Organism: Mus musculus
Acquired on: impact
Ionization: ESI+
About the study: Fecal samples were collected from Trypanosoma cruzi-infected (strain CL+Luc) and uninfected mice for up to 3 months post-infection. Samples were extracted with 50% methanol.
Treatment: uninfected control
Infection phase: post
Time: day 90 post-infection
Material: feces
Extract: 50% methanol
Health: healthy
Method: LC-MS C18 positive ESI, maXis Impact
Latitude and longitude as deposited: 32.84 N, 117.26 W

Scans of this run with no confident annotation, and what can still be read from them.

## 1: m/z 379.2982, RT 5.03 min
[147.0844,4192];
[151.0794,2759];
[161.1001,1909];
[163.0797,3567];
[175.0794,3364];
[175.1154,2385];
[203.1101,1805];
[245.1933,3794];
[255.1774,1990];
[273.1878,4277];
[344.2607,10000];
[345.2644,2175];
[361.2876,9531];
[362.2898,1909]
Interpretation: Best ion formula, uncertain: C22H39N2O3+. A better scan would help confirm this. Much of the strong signal is not assigned to this ion.

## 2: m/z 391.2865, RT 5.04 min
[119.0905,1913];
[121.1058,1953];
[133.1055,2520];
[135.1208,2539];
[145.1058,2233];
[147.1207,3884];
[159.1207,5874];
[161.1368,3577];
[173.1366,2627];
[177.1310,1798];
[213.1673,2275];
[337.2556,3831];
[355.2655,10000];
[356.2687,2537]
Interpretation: Ion formula C24H39O4+; adduct and structure open. A better scan would help confirm this. Much of the strong signal is not assigned to this ion.

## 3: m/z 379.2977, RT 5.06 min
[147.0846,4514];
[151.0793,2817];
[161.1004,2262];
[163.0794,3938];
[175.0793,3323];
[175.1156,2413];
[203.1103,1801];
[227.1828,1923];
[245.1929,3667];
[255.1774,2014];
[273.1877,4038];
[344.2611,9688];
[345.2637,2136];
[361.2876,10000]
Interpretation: Best ion formula, uncertain: C22H39N2O3+. A better scan would help confirm this. Much of the strong signal is not assigned to this ion.

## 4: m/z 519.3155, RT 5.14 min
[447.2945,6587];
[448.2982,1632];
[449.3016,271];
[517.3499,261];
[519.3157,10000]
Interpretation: Best ion formula, uncertain: C24H48NaO10+. Another ion of the same compound would help confirm this. Estimated probability 0.74.

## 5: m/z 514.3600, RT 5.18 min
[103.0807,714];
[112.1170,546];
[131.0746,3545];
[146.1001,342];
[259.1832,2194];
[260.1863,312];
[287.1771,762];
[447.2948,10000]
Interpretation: Best ion formula, uncertain: C24H52NO10+. A better scan would help confirm this. Estimated probability 0.75.
Peak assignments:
447.2948 C23H43O8+ (CH9NO2 lost)

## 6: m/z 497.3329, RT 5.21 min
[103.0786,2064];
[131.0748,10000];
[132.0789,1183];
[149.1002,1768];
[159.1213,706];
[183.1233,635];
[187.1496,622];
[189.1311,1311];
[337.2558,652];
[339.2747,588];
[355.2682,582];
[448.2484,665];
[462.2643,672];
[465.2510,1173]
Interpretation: Best ion formula, uncertain: C24H49O10+. Another ion of the same compound would help confirm this. Much of the strong signal is not assigned to this ion.

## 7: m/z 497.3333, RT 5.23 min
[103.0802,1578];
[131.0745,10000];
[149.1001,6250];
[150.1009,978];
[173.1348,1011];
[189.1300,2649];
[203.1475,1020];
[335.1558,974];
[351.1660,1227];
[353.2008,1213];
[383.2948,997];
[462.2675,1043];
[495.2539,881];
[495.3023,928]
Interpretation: Best ion formula, uncertain: C24H49O10+. Another ion of the same compound would help confirm this. Much of the strong signal is not assigned to this ion.

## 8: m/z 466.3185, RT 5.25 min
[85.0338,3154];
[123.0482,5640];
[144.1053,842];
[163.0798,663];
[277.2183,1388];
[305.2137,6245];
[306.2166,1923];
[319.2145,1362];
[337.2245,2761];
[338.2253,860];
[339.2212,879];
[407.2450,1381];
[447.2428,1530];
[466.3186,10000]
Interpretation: C26H44NO6+; most likely C26H43NO6 as [M+H]+. No structure assigned.

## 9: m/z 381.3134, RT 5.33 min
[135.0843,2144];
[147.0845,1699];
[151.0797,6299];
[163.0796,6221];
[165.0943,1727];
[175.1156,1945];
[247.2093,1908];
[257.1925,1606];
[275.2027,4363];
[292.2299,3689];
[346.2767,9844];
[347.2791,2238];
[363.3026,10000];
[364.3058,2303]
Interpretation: Best ion formula, uncertain: C22H41N2O3+. A better scan would help confirm this.

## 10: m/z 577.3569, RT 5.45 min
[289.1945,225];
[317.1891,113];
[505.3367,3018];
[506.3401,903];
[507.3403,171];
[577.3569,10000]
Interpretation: C27H54NaO11+; most likely C27H54O11 as [M+Na]+. No structure assigned. Likely class: Organooxygen compounds. Another ion of the same compound would help confirm this. Estimated probability 0.82.

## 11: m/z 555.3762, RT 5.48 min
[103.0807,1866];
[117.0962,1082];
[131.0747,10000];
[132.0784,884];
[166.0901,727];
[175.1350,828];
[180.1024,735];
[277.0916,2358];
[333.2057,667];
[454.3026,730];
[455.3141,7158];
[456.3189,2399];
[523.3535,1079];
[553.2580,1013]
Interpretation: Best ion formula, uncertain: C27H55O11+. Another ion of the same compound would help confirm this. Much of the strong signal is not assigned to this ion.

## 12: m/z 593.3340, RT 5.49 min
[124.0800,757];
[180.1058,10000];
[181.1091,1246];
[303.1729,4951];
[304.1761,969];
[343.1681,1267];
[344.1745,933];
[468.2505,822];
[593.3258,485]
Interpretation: Ion formula C33H45N4O6+; adduct and structure open.

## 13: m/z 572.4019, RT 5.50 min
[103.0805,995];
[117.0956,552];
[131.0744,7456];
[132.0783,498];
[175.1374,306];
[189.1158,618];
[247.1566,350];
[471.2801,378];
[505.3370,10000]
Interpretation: Ion formula C27H58NO11+; adduct and structure open. Likely class: Organooxygen compounds. A better scan would help confirm this. Estimated probability 0.94.
Peak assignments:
505.3370 C26H49O9+ (CH9NO2 lost)

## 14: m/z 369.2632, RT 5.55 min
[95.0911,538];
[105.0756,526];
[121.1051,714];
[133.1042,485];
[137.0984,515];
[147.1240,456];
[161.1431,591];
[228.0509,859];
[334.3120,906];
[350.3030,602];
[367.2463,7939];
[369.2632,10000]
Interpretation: Best ion formula, uncertain: C21H37O5+. A better scan would help confirm this.

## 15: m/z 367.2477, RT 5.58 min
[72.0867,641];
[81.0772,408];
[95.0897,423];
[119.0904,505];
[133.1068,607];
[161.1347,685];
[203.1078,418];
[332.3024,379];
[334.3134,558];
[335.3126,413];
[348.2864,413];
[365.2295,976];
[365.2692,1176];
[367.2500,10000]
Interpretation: Best ion formula, uncertain: C19H36NaO5+. Another ion of the same compound would help confirm this.

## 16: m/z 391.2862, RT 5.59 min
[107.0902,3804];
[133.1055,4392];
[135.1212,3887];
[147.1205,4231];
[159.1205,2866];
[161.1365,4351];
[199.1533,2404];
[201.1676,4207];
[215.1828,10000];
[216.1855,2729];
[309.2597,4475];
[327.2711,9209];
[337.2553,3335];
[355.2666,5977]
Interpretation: Ion formula C24H39O4+; adduct and structure open. A better scan would help confirm this. Much of the strong signal is not assigned to this ion.

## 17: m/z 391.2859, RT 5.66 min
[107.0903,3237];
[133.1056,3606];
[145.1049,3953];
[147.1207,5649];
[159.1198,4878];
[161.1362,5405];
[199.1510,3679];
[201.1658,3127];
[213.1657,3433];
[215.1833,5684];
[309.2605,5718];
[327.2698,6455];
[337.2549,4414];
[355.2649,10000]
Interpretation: Ion formula C24H39O4+; adduct and structure open. A better scan would help confirm this. Much of the strong signal is not assigned to this ion.

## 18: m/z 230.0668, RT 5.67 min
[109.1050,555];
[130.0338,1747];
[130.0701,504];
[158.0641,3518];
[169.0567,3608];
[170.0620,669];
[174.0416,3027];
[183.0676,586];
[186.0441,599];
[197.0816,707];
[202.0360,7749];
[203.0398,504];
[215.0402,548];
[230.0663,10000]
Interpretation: Ion formula C13H12NOS+; adduct and structure open.

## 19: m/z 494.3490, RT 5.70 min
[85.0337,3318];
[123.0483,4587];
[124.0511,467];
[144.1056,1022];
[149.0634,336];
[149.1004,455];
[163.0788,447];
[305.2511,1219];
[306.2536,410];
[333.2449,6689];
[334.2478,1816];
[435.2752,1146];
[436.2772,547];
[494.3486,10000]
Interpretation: Best ion formula, uncertain: C28H48NO6+. A better scan would help confirm this.

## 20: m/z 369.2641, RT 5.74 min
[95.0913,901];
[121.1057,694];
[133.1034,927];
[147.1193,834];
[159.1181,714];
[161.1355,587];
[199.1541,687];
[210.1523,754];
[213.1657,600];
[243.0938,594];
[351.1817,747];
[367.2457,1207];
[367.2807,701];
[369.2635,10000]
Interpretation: Best ion formula, uncertain: C21H37O5+. A better scan would help confirm this.

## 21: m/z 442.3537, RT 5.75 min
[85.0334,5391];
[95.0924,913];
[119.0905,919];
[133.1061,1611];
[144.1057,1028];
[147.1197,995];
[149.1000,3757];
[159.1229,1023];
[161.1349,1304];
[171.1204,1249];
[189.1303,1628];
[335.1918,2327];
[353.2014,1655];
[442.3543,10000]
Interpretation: Best ion formula, uncertain: C25H48NO5+. A better scan would help confirm this.

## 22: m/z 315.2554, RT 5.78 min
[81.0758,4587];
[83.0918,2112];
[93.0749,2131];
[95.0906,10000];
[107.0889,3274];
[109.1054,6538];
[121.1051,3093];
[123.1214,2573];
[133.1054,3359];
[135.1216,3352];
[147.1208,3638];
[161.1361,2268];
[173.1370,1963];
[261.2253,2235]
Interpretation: Ion formula C18H35O4+; adduct and structure open. Another ion of the same compound would help confirm this. Much of the strong signal is not assigned to this ion.

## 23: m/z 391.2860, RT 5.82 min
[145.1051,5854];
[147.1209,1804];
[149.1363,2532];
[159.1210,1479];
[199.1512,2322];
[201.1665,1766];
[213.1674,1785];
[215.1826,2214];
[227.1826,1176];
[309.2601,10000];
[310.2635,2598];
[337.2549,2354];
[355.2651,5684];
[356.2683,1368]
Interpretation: C24H39O4+; most likely C24H38O4 as [M+H]+. No structure assigned. Likely class: Steroids and steroid derivatives. A better scan would help confirm this. Estimated probability 0.87.
Peak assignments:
199.1512 C15H19+ (C9H20O4 lost)
201.1665 C15H21+ (C9H18O4 lost)
215.1826 C16H23+ (C8H16O4 lost)
227.1826 C17H23+ (C7H16O4 lost)
309.2601 C23H33+ (CH6O4 lost)
337.2549 C24H33O+ (3 H2O lost)
355.2651 C24H35O2+ (2 H2O lost)

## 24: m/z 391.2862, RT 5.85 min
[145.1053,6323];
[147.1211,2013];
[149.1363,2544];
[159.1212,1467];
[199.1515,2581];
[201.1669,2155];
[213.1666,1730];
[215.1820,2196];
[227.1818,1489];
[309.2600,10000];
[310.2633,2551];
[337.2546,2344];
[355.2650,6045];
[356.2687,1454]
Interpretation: C24H39O4+; most likely C24H38O4 as [M+H]+. No structure assigned. Likely class: Steroids and steroid derivatives. A better scan would help confirm this. Estimated probability 0.87.
Peak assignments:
201.1669 C15H21+ (C9H18O4 lost)
213.1666 C16H21+ (C8H18O4 lost)
215.1820 C16H23+ (C8H16O4 lost)
227.1818 C17H23+ (C7H16O4 lost)
309.2600 C23H33+ (CH6O4 lost)
337.2546 C24H33O+ (3 H2O lost)
355.2650 C24H35O2+ (2 H2O lost)

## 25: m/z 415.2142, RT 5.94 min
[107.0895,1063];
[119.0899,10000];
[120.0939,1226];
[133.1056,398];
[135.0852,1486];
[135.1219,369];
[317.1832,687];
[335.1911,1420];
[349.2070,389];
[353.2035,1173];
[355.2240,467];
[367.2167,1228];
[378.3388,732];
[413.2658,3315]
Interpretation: Best ion formula, uncertain: C24H31O6+. Much of the strong signal is not assigned to this ion.

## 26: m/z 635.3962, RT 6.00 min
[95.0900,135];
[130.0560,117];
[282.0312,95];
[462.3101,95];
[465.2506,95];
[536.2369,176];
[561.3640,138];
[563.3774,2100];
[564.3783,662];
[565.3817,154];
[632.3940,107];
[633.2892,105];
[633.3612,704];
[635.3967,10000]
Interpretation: Best ion formula, uncertain: C30H60NaO12+. Another ion of the same compound would help confirm this. Estimated probability 0.61.

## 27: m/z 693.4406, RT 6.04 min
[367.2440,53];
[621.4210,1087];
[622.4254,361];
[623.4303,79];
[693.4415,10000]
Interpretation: C33H66NaO13+; most likely C33H66O13 as [M+Na]+. No structure assigned. Another ion of the same compound would help confirm this. Estimated probability 0.80.

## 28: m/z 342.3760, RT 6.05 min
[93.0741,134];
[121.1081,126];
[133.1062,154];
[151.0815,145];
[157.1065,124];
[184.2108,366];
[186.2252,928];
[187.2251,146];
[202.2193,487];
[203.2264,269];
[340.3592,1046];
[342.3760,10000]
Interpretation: C22H48NO+; most likely C22H48NO as [M]+. No structure assigned.

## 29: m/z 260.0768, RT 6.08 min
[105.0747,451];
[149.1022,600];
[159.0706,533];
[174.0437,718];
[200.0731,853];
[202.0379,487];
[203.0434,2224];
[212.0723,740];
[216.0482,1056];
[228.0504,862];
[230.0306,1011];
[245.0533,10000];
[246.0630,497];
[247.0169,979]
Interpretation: C14H14NO2S+; most likely C14H13NO2S as [M+H]+. No structure assigned. Estimated probability 0.84.
Peak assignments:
200.0731 C12H10NO2+ (C2H4S lost)
212.0723 C13H10NO2+ (CH4S lost)
216.0482 C12H10NOS+ (C2H4O lost)
228.0504 C13H10NOS+ (CH4O lost)
230.0306 C12H8NO2S+ (C2H6 lost)
